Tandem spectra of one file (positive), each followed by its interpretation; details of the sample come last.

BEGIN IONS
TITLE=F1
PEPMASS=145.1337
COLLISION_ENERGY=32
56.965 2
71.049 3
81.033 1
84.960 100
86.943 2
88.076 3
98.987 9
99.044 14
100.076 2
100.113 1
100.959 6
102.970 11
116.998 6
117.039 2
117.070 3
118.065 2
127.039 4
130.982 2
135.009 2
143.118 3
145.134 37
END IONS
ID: Tentative composition C7H17N2O+. Much of the strong signal is not assigned to this ion. The spectrum may be mixed. It comes off at 580 s.

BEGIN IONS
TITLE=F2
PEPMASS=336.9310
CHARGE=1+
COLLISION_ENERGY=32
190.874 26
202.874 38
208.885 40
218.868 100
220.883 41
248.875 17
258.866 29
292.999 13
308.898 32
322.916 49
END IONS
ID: Likely inorganic or metal-containing ion. (p = 0.80) The spectrum may be mixed. It comes off at 581 s.

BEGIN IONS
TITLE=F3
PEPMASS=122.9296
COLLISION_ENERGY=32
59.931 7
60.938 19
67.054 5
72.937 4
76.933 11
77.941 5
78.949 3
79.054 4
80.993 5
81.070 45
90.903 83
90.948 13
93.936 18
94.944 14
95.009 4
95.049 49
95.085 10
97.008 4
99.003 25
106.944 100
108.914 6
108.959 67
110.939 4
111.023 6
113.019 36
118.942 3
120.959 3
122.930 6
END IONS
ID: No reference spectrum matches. No confident formula. Precursor loses CH4O to 90.903. The spectrum may be mixed. It comes off at 580 s.

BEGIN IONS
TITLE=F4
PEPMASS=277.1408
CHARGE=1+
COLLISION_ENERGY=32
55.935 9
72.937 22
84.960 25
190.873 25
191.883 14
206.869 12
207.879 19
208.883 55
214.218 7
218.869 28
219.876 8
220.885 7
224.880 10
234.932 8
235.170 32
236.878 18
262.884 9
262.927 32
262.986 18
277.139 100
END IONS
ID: Likely inorganic or metal-containing ion. (p = 0.80) The spectrum may be mixed. It comes off at 582 s.

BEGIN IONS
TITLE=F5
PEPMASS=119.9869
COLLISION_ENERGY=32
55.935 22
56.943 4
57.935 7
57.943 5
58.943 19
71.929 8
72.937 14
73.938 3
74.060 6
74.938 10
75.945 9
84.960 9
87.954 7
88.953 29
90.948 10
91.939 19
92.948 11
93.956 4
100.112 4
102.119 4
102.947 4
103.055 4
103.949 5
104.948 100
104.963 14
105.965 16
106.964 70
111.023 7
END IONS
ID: Likely inorganic or metal-containing ion. (p = 0.80) The spectrum may be mixed. It comes off at 581 s.

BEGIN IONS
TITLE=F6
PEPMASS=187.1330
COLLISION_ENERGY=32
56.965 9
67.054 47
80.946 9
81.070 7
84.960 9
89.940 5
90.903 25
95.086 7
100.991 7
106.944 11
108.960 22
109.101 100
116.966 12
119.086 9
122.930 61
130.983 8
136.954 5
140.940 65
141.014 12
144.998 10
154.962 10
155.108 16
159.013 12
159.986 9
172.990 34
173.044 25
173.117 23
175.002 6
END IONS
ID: Ion C10H19O3+, likely [M+H]+ of C10H18O3; structure open. Much of the strong signal is not assigned to this ion. The spectrum may be mixed. It comes off at 580 s.

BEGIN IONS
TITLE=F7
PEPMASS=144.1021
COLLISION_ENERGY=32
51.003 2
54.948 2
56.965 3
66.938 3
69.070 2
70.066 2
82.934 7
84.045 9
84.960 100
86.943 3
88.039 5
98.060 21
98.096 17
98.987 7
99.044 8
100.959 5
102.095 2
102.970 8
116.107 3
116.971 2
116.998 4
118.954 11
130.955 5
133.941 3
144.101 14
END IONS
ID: Composition C7H14NO2+; not identified further. Much of the strong signal is not assigned to this ion. The spectrum may be mixed. It comes off at 582 s.

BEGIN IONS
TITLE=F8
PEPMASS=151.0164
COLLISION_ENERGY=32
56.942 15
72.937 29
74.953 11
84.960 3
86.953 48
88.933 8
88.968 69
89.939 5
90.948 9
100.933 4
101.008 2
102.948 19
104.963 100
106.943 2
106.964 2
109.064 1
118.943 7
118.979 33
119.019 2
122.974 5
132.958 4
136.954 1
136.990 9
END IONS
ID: Likely inorganic or metal-containing ion. (p = 0.80) The spectrum may be mixed. It comes off at 579 s.

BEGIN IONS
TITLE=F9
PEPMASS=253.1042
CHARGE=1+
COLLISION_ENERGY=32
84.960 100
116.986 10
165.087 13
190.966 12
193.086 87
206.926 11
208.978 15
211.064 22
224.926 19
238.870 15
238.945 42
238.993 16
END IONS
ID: Likely inorganic or metal-containing ion. (p = 0.80) The spectrum may be mixed. It comes off at 581 s.

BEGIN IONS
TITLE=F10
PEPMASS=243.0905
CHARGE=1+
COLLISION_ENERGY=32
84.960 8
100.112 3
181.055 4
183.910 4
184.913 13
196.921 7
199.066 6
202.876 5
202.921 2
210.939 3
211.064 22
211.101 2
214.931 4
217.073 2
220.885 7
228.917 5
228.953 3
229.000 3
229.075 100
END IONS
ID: Likely metal adduct ion. This scan alone may not settle the call. (p = 0.87). It comes off at 582 s.

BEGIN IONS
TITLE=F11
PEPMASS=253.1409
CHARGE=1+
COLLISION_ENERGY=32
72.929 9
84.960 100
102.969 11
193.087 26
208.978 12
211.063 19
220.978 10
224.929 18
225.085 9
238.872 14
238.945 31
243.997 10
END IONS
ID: Likely inorganic or metal-containing ion. This scan alone may not settle the call. (p = 0.78) The spectrum may be mixed. It comes off at 582 s.

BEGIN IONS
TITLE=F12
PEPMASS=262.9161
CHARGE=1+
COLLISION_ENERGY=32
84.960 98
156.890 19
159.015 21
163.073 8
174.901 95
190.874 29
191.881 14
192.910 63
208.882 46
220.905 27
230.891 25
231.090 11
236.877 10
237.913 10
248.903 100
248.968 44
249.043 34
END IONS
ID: Likely inorganic or metal-containing ion. (p = 0.80). It comes off at 581 s.

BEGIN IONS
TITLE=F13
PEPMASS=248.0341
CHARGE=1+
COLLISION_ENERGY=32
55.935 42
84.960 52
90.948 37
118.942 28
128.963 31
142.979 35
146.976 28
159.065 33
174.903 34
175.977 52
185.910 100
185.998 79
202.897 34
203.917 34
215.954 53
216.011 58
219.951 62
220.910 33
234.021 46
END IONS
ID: Likely inorganic or metal-containing ion. (p = 0.80). It comes off at 580 s.

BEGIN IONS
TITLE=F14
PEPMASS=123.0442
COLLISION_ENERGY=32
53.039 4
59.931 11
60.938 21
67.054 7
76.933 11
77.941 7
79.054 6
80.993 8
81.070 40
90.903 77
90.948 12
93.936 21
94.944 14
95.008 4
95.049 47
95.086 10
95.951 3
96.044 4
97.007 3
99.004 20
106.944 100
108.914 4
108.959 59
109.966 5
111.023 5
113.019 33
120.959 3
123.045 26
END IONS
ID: Tentative composition C7H7O2+. This spectrum alone may not be enough to confirm it. Much of the strong signal is not assigned to this ion. The spectrum may be mixed. It comes off at 580 s.

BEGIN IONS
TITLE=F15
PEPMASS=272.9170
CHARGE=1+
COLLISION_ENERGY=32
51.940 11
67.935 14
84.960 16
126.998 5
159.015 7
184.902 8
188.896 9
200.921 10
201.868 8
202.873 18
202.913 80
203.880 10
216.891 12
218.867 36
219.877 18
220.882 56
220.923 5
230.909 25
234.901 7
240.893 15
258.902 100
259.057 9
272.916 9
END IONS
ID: Likely inorganic or metal-containing ion. (p = 0.80) The spectrum may be mixed. It comes off at 581 s.

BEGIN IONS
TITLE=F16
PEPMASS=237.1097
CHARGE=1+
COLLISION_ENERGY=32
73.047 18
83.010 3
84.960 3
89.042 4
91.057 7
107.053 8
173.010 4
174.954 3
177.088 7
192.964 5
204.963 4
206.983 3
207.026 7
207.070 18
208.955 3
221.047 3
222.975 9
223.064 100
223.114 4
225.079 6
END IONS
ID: Likely siloxane background ion. (p = 0.95) The spectrum may be mixed. It comes off at 580 s.

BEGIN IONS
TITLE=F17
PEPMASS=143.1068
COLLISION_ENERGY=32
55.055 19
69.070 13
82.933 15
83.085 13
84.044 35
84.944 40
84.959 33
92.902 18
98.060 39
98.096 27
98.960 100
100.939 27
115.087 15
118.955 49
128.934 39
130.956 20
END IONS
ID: Composition C8H15O2+; not identified further. This scan alone may not settle the call. The spectrum may be mixed. It comes off at 580 s.

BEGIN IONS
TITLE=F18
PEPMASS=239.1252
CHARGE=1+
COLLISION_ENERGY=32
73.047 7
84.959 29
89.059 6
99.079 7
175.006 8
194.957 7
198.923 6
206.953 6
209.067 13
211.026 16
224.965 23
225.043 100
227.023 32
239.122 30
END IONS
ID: Likely siloxane background ion. (p = 0.95) The spectrum may be mixed. It comes off at 580 s.

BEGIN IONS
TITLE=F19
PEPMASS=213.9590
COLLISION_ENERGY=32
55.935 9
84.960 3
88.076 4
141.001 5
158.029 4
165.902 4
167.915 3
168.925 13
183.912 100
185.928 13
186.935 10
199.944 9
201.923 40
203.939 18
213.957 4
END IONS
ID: Likely inorganic or metal-containing ion. (p = 0.80). It comes off at 579 s.

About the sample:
Organism: Homo sapiens
MS platform: Thermo Q Exactive HF-X Orbitrap
Sample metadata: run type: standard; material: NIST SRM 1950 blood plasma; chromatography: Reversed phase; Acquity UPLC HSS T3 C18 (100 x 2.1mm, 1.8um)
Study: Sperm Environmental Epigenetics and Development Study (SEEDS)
